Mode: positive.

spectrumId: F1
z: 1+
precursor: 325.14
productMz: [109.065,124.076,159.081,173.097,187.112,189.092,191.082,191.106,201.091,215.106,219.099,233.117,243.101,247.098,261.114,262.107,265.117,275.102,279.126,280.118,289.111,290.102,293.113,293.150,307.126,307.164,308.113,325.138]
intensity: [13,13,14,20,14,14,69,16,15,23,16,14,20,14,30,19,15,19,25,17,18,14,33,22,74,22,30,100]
Fragments with one fitting formula: 124.076 C7H10NO+. Formula: undetermined. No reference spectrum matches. RT 3.7 min.

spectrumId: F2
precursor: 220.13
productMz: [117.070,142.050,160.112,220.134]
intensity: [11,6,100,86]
Formula: undetermined. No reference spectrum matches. RT 3.6 min.

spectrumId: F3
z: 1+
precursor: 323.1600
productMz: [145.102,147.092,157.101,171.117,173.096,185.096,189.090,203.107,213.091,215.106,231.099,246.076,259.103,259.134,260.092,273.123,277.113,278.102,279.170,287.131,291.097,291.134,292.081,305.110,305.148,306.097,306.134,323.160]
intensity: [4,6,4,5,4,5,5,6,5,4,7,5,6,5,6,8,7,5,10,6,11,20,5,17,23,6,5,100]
Fragments with one fitting formula: 171.117 C13H15+, 157.101 C12H13+, 147.092 C9H11N2+, 145.102 C11H13+. Formula: undetermined. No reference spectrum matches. RT 3.6 min.

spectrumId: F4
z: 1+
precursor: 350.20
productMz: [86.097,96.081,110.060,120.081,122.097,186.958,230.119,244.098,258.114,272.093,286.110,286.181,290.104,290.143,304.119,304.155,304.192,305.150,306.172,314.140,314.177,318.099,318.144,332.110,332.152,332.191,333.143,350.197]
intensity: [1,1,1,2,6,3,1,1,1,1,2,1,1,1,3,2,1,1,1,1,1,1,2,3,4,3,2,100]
Fragments with one fitting formula: 122.097 C8H12N+, 120.081 C8H10N+, 110.060 C6H8NO+, 96.081 C6H10N+, 86.097 C5H12N+. Possible markers: 120.081 (phenylalanine immonium), 86.097 (leucine or isoleucine immonium). Formula: undetermined. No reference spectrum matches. RT 3.7 min.

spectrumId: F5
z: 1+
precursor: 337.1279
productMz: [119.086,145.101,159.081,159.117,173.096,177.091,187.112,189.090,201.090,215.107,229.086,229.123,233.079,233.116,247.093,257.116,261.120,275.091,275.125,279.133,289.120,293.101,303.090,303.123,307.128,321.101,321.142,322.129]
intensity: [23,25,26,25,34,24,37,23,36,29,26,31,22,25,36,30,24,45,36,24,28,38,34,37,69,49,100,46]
Likely calcium adduct ion: CaC12H24N3O4Na+. RT 3.5 min.

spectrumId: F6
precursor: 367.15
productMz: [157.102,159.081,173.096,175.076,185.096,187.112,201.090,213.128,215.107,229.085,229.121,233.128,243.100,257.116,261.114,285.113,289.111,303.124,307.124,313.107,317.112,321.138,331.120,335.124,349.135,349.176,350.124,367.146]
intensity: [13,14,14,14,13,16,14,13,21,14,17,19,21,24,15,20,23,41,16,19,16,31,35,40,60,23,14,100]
Fragments with one fitting formula: 157.102 C12H13+. Formula: undetermined. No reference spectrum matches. RT 3.8 min.

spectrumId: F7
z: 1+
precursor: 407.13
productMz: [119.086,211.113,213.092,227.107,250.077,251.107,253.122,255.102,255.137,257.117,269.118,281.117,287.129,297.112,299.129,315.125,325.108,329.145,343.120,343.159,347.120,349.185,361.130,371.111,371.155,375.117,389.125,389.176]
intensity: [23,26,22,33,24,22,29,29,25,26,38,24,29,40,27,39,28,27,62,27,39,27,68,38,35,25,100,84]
Fragments with one fitting formula: 119.086 C9H11+. Formula: undetermined. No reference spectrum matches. RT 3.6 min.

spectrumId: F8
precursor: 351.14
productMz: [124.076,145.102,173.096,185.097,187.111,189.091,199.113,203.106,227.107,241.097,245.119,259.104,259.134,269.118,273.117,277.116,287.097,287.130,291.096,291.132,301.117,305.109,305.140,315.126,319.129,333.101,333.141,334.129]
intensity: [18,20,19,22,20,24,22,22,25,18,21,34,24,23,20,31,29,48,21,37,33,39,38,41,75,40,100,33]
Likely calcium adduct ion: CaC18H28O2Cl+. RT 3.8 min.

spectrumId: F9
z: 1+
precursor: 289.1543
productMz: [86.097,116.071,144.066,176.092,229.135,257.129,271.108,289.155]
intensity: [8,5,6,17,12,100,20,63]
Fragments with one fitting formula: 144.066 C6H10NO3+, 86.097 C5H12N+. Formula: undetermined. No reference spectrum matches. RT 3.7 min.

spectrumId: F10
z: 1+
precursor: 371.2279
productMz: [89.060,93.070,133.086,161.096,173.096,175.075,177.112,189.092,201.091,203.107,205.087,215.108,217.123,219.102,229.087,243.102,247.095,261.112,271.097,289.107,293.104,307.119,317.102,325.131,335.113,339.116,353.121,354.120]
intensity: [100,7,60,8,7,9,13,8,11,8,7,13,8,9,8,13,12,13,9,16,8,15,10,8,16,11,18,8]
Fragments with one fitting formula: 133.086 C6H13O3+, 93.070 C7H9+, 89.060 C4H9O2+. Possible markers: 133.086 (polyethylene glycol unit), 89.060 (polyethylene glycol unit). Formula: undetermined. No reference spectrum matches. RT 3.6 min.

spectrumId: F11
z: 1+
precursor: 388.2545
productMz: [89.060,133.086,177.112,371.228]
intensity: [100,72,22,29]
Fragments with one fitting formula: 133.086 C6H13O3+, 89.060 C4H9O2+. Possible markers: 133.086 (polyethylene glycol unit), 89.060 (polyethylene glycol unit). Formula: undetermined. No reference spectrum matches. RT 3.6 min.

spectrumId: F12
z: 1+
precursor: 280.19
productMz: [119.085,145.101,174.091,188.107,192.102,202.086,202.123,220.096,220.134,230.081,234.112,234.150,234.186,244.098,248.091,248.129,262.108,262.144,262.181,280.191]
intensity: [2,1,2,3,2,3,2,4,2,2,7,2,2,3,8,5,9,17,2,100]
Fragments with one fitting formula: 145.101 C11H13+, 119.085 C9H11+. Formula: undetermined. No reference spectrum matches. RT 3.7 min.

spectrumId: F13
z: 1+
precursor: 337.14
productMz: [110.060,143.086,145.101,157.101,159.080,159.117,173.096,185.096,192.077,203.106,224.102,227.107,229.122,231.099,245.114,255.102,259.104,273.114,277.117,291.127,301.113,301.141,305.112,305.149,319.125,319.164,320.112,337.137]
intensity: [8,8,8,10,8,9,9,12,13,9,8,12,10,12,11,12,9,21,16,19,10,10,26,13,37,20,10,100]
Fragments with one fitting formula: 159.117 C12H15+, 157.101 C12H13+, 145.101 C11H13+, 143.086 C11H11+, 110.060 C6H8NO+. Formula: undetermined. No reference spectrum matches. RT 3.7 min.

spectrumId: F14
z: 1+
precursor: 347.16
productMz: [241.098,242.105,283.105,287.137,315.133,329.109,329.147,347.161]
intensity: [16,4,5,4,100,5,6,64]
Formula: undetermined. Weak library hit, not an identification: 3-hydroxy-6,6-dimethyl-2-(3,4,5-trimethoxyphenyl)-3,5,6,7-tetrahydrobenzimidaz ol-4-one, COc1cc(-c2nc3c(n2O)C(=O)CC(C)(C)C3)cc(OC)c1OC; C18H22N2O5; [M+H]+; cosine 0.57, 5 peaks. RT 3.7 min.

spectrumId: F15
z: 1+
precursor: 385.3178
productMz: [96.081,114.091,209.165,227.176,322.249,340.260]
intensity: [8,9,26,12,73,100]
Fragments with one fitting formula: 114.091 C6H12NO+, 96.081 C6H10N+. Formula: undetermined. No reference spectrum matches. RT 3.6 min.

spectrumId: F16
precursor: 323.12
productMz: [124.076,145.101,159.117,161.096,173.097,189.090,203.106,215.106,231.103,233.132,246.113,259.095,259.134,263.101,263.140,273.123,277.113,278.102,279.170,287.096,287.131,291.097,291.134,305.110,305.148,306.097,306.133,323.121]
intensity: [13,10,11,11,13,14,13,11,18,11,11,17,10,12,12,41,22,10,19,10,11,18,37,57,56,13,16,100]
Fragments with one fitting formula: 159.117 C12H15+, 145.101 C11H13+, 124.076 C7H10NO+. Formula: undetermined. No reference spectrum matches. RT 3.6 min.

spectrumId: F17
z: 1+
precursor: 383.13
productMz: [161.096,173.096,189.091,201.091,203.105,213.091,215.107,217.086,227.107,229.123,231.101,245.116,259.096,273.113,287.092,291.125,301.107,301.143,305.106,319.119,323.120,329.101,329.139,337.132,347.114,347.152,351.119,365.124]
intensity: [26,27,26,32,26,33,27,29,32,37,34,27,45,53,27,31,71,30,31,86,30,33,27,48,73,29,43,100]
Likely calcium adduct ion: CaC18H28O4Cl+. RT 3.6 min.

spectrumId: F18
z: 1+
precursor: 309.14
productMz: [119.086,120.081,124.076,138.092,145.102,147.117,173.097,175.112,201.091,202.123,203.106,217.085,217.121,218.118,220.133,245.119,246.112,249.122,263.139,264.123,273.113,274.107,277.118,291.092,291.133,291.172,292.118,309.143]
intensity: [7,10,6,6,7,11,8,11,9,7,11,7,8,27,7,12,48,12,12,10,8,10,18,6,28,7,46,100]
Likely calcium adduct ion: CaC10H27N3O3S+. RT 3.8 min.

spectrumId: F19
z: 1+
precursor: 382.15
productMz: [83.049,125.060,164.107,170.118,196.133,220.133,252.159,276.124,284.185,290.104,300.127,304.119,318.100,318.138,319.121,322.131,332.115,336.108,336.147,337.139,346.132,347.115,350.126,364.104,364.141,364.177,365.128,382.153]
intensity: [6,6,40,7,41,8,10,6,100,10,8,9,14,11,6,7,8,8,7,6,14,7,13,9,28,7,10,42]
Fragments with one fitting formula: 170.118 C9H16NO2+, 164.107 C10H14NO+, 125.060 C7H9O2+, 83.049 C5H7O+. Formula: undetermined. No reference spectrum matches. RT 3.7 min.

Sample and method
Source given for the study: environmental samples
MS platform: Q Exactive
Study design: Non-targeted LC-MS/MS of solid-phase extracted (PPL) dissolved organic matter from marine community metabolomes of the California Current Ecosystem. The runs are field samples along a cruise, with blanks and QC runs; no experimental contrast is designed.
Material: seawater dissolved organic matter
Extract: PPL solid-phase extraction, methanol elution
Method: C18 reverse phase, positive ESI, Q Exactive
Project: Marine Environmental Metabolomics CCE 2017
